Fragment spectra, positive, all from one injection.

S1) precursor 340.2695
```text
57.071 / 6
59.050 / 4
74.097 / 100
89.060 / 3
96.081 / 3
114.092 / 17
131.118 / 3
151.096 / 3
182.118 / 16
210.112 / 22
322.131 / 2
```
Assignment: Small ions: 114.092 C6H12NO+, 74.097 C4H12N+. No confident formula. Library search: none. Elutes at 2.8 min.

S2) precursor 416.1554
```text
57.071 / 8 C4H9+
74.097 / 100
89.060 / 21 C4H9O2+
114.092 / 21
131.117 / 5
133.086 / 8 C6H13O3+
152.107 / 18 C9H14NO+
153.110 / 12
176.107 / 6 C11H14NO+
177.111 / 7
194.118 / 29 C11H16NO2+
195.121 / 35
226.143 / 5
317.101 / 5
324.228 / 12
325.231 / 37
335.112 / 6
363.108 / 6 C18H19O8+ (loss of 2 H2O + NH3)
```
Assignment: Ion formula probably C18H26NO10+. This scan alone may not settle the call. Elutes at 2.8 min.

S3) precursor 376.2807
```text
57.071 / 9 C4H9+
74.097 / 100 C4H12N+
75.100 / 3
83.050 / 3
114.092 / 48 C6H12NO+
143.118 / 5 C7H15N2O+
163.076 / 3
187.113 / 3
218.267 / 20
235.059 / 4
242.139 / 12
271.167 / 3
277.071 / 3
312.091 / 4
312.128 / 4
341.124 / 3
358.132 / 6
358.205 / 4
```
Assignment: Ion formula probably C18H38N3O5+. This ion alone may not settle the call. Elutes at 2.8 min.

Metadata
Source given for the study: environmental samples
Acquired on: Q Exactive
Setting: CTD cast seawater
Material: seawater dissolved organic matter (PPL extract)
Method: LC-MS/MS positive mode, Q Exactive
Data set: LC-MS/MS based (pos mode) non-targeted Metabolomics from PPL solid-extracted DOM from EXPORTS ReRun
Keywords: dom, EXPORTS, Marine Metabolomics
